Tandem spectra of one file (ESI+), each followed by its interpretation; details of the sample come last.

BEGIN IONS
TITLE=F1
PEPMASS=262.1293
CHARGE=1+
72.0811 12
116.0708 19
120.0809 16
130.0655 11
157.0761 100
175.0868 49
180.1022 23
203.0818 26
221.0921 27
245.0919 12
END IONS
Ion formula probably C11H20NO6+. A better scan would help confirm this. Much of the strong signal is not assigned to this ion. Elutes at 2.1 min.

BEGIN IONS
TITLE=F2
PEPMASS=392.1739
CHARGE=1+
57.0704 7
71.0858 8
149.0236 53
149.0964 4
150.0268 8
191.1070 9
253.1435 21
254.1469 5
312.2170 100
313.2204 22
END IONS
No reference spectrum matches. Ranked ion formulas (unconfirmed): C17H30NO7S+ 0.63. If C17H30NO7S+: assigned ions: 312.2170 C17H30NO4+, 253.1435 C14H21O4+, 191.1070 C12H15O2+, 149.0964 C10H13O+, 149.0236 C8H5O3+, 71.0858 C5H11+, 57.0704 C4H9+. Losses from the precursor: SO3 to 312.2170. Elutes at 2.2 min.

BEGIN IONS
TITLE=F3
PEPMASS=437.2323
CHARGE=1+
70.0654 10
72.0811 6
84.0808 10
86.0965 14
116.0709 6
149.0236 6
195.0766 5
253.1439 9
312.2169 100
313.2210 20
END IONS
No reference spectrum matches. Formula: undetermined. By mass alone: 116.0709 C5H10NO2+, 86.0965 C5H12N+, 84.0808 C5H10N+, 72.0811 C4H10N+, 70.0654 C4H8N+. Elutes at 2.2 min.

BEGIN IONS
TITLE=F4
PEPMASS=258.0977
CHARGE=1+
84.0809 29
86.0965 33
121.0651 38 C8H9O+
149.1076 28
163.1230 100
177.0552 28 C10H9O3+ (loss of CH7NO3)
195.0659 45 C10H11O4+ (loss of CH5NO2)
198.0552 23
205.0496 37 C11H9O4+ (loss of 2 H2O + NH3)
223.0604 36 C11H11O5+ (loss of H2O + NH3)
END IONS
The ion is C11H16NO6+. A better scan would help confirm this. Elutes at 2.2 min.

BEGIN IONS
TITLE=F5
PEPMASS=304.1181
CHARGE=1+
70.0654 11 C4H8N+
81.0337 16 C5H5O+
84.0809 15 C5H10N+
86.0967 18 C5H12N+
123.0681 12 C7H9NO+•
195.0925 13
243.0654 12 C14H11O4+ (loss of C2H7NO)
285.1232 20
286.1076 21 C16H16NO4+ (loss of H2O)
304.1177 100 C16H18NO5+ (precursor)
END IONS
Ion formula probably C16H18NO5+. Elutes at 2.2 min.

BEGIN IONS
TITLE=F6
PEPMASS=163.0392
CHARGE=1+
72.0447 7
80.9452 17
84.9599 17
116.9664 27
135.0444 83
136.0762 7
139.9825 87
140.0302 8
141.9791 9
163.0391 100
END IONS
Ion formula probably C9H7O3+. Elutes at 2.2 min.

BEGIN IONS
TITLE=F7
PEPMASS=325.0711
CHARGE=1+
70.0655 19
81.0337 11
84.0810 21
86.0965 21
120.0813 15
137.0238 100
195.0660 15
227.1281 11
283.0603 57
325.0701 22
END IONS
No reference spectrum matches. Formula: undetermined. Losses from the precursor: C2H2O to 283.0603. By mass alone: 120.0813 C8H10N+, 86.0965 C5H12N+, 84.0810 C5H10N+, 81.0337 C5H5O+, 70.0655 C4H8N+. Possible markers: 120.0813 (phenylalanine immonium), 86.0965 (leucine or isoleucine immonium), 84.0810 (lysine or pipecolate immonium). Elutes at 2.3 min.

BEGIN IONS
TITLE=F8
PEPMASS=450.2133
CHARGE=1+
70.0655 2
151.0391 9 C8H7O3+
195.0657 100 C10H11O4+
196.0690 12
391.1386 10 C20H23O8+ (loss of C3H9N)
392.1414 3
450.2130 4 C23H32NO8+ (precursor)
END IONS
Likely formula C23H32NO8 ([M]+, ion C23H32NO8+). Likely class: Benzene and substituted derivatives. Elutes at 2.3 min.
Chance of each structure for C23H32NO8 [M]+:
  20% COc1cc(C(O)C(CO)Oc2ccc(C(=O)OCC[N+](C)(C)C)cc2OC)ccc1O (in silico)
  80% other

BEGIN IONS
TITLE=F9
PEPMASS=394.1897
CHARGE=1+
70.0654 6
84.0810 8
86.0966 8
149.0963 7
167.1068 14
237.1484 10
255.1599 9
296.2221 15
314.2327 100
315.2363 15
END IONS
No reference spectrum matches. Ranked ion formulas (unconfirmed): C17H32NO7S+ 0.34. Losses from the precursor: SO3 to 314.2327. By mass alone: 149.0963 C10H13O+, 86.0966 C5H12N+, 84.0810 C5H10N+, 70.0654 C4H8N+. Elutes at 2.3 min.

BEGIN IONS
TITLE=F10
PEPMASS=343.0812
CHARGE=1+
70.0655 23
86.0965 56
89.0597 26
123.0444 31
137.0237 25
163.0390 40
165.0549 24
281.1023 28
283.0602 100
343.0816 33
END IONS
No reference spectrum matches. Formula: undetermined. Losses from the precursor: C2H4O2 to 283.0602. By mass alone: 123.0444 C7H7O2+, 89.0597 C4H9O2+, 86.0965 C5H12N+, 70.0655 C4H8N+. Possible markers: 89.0597 (polyethylene glycol unit), 86.0965 (leucine or isoleucine immonium), 70.0655 (proline immonium). Elutes at 2.4 min.

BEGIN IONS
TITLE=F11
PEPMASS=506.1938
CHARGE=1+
119.0732 24 C8H9N+•
136.0762 30 C8H10NO+
137.0237 63 C7H5O3+
189.0552 25 C11H9O3+
221.0810 60 C12H13O4+
254.1180 12 C16H16NO2+
257.0807 15 C15H13O4+
269.1284 47 C16H17N2O2+
315.1340 100 C17H19N2O4+
316.1375 20
END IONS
Likely formula C27H27N3O7 ([M+H]+, ion C27H28N3O7+). A better scan would help confirm this. Elutes at 2.4 min.

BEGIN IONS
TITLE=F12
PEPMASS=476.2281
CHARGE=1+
70.0654 4
72.0811 3
84.0809 4 C5H10N+
86.0966 5 C5H12N+
145.0289 5 C9H5O2+
177.0549 15 C10H9O3+
221.0809 100 C12H13O4+
222.0845 14
417.1541 5 C22H25O8+ (loss of C3H9N)
476.2285 2 C25H34NO8+ (precursor)
END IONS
Ion formula probably C25H34NO8+. Elutes at 2.5 min.

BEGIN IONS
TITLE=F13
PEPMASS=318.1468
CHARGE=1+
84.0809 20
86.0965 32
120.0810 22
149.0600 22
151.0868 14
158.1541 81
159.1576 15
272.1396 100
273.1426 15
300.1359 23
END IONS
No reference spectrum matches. Formula: undetermined. Losses from the precursor: H2O to 300.1359. By mass alone: 158.1541 C9H20NO+, 151.0868 C8H11N2O+, 120.0810 C8H10N+, 86.0965 C5H12N+, 84.0809 C5H10N+. Possible markers: 120.0810 (phenylalanine immonium), 86.0965 (leucine or isoleucine immonium), 84.0809 (lysine or pipecolate immonium). Elutes at 2.6 min.

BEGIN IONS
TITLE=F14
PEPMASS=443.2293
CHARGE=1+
70.0654 18 C4H8N+
72.0811 42 C4H10N+
84.0808 12 C5H10N+
86.0965 26 C5H12N+
114.1029 34 C5H12N3+
115.0868 18 C5H11N2O+
206.1179 25 C12H16NO2+
366.1694 16
408.1912 14 C23H26N3O4+ (loss of H2O + NH3)
443.2290 100 C23H31N4O5+ (precursor)
END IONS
Ion formula probably C23H31N4O5+. Elutes at 2.6 min.

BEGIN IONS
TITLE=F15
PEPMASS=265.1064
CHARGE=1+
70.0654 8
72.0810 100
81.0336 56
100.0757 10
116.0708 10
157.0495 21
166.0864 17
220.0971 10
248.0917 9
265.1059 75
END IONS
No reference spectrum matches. Formula: undetermined. By mass alone: 116.0708 C5H10NO2+, 100.0757 C5H10NO+, 81.0336 C5H5O+, 72.0810 C4H10N+, 70.0654 C4H8N+. Elutes at 2.7 min.
